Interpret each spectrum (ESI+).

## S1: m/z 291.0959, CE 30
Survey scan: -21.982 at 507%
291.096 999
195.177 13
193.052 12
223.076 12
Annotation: Best ion formula, uncertain: C12H16N2NaO5+. Another ion of the same compound would help confirm this. It comes off at 1.9 min.

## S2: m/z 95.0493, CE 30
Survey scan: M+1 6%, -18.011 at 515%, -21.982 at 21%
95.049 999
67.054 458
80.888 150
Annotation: Composition C6H7O+; not identified further. This scan alone may not settle the call. It comes off at 2.0 min.
Assigned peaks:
- 95.049 = precursor
- 67.054 = C5H7+ (loss of CO)

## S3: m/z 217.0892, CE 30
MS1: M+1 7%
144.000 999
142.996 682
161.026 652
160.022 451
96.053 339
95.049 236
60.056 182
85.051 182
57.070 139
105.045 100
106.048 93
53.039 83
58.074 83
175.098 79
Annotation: Likely magnesium adduct ion: MgC4H16N3O4Na+. It comes off at 1.9 min.

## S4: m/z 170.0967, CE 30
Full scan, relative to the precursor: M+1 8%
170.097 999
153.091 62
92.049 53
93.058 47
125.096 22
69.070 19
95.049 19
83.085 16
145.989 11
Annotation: Composition C12H12N+; not identified further. It comes off at 2.0 min.

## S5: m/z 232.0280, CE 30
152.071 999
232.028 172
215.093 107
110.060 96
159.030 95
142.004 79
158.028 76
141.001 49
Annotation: Likely Paracetamol sulfate, CC(=O)Nc1ccc(OS(=O)(=O)O)cc1 (C8H9NO5S, [M+H]+). Likely class: Organic sulfuric acids and derivatives. The spectrum may be mixed. It comes off at 2.0 min.
Candidates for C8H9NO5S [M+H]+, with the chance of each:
- Paracetamol sulfate, CC(=O)Nc1ccc(OS(=O)(=O)O)cc1 (0.86)
- something else (0.14)
Assigned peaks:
- 232.028 = precursor
- 158.028 = C6H8NO2S+ (loss of C2H2O3)
- 152.071 = C8H10NO2+ (loss of SO3)
- 141.001 = C6H5O2S+ (loss of C2H5NO3)
- 110.060 = C6H8NO+ (loss of C2H2O4S)

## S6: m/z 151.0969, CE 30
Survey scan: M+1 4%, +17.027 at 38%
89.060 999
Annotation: C6H15O4+; most likely C6H14O4 as [M+H]+. No structure assigned. It comes off at 2.0 min.
Candidates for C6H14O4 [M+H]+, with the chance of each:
- Triethylene glycol, OCCOCCOCCO (0.41)
- something else (0.59)
Assigned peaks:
- 89.060 = C4H9O2+ (loss of C2H6O2)

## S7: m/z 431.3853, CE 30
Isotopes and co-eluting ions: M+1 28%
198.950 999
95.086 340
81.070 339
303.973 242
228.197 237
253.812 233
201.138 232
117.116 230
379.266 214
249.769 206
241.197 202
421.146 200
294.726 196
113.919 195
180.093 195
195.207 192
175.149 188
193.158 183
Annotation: Best ion formula, uncertain: C24H51N2O4+. This scan alone may not settle the call. Much of the strong signal is not assigned to this ion. It comes off at 1.9 min.

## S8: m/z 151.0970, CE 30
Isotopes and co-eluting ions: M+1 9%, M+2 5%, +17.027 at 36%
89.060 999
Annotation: Tentatively Triethylene glycol, OCCOCCOCCO or a related isomer (C6H14O4, [M+H]+). Likely class: Organooxygen compounds. It comes off at 1.9 min.
Candidates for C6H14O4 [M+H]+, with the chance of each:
- Triethylene glycol, OCCOCCOCCO (0.46)
- something else (0.54)
Assigned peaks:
- 89.060 = C4H9O2+ (loss of C2H6O2)

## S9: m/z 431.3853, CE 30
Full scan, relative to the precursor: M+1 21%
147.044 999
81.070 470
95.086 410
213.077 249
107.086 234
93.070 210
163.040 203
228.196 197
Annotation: Best ion formula, uncertain: C24H51N2O4+. This scan alone may not settle the call. It comes off at 2.0 min.
Assigned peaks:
- 228.196 = C13H26NO2+
- 107.086 = C8H11+
- 95.086 = C7H11+
- 93.070 = C7H9+
- 81.070 = C6H9+

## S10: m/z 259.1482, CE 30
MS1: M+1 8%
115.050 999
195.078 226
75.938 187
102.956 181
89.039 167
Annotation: Best ion formula, uncertain: C12H23N2O2S+. This scan alone may not settle the call. It comes off at 2.0 min.
Assigned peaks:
- 115.050 = C4H7N2O2+ (loss of C8H16S)
- 89.039 = C7H5+ (loss of C5H18N2O2S)

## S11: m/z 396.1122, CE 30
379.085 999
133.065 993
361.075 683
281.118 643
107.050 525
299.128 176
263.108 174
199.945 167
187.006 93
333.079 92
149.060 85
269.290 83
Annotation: Tentatively Enterolactone 3''-sulfate, O=C1OCC(Cc2cccc(OS(=O)(=O)O)c2)C1Cc1cccc(O)c1 or a related isomer (C18H18O7S, [M+NH4]+). Likely class: Furanoid lignans. It comes off at 2.0 min.
Candidates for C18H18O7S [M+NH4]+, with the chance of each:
- Enterolactone 3'-sulfate, O=C1OCC(Cc2cccc(O)c2)C1Cc1cccc(OS(=O)(=O)O)c1 (0.30)
- Enterolactone 3''-sulfate, O=C1OCC(Cc2cccc(OS(=O)(=O)O)c2)C1Cc1cccc(O)c1 (0.26)
- something else (0.44)
Assigned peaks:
- 379.085 = C18H19O7S+ (loss of NH3)
- 361.075 = C18H17O6S+ (loss of H2O + NH3)
- 299.128 = C18H19O4+ (loss of H3NO3S)
- 187.006 = C7H7O4S+
- 149.060 = C9H9O2+
- 133.065 = C9H9O+
- 107.050 = C7H7O+

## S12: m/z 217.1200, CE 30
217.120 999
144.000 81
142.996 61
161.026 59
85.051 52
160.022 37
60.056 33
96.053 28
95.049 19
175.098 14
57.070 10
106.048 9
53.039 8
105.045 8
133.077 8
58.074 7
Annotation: Low-mass fragments fit 95.049 C6H7O+, 57.070 C4H9+, 53.039 C4H5+. The spectrum may be mixed. It comes off at 2.0 min.

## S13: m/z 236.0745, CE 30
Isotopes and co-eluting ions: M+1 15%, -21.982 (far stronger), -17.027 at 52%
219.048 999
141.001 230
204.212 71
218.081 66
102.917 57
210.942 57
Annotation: Likely Diphenylsulfone, O=S(=O)(c1ccccc1)c1ccccc1 (C12H10O2S, [M+NH4]+). It comes off at 2.0 min.
Candidates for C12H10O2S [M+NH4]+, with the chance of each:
- Diphenylsulfone, O=S(=O)(c1ccccc1)c1ccccc1 (0.87)
- something else (0.13)
Assigned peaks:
- 219.048 = C12H11O2S+ (loss of NH3)
- 141.001 = C6H5O2S+ (loss of C6H9N)

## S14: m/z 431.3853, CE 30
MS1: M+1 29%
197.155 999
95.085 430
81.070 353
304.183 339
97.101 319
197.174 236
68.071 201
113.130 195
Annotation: Best ion formula, uncertain: C24H51N2O4+. This scan alone may not settle the call. It comes off at 2.0 min.
Assigned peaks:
- 197.155 = C12H21O2+
- 97.101 = C7H13+
- 95.085 = C7H11+
- 81.070 = C6H9+

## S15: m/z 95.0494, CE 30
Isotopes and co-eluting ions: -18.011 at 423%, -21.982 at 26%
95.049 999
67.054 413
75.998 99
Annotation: Composition C6H7O+; not identified further. This scan alone may not settle the call. It comes off at 1.9 min.
Assigned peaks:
- 95.049 = precursor
- 67.054 = C5H7+ (loss of CO)

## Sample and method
Organism: Homo sapiens
Instrument: Thermo Q Exactive Plus Orbitrap
Time: time point 9
Material: jejunum lumen supernatant
Method: HILIC, positive mode
Run details: factor: Time point 9
Title: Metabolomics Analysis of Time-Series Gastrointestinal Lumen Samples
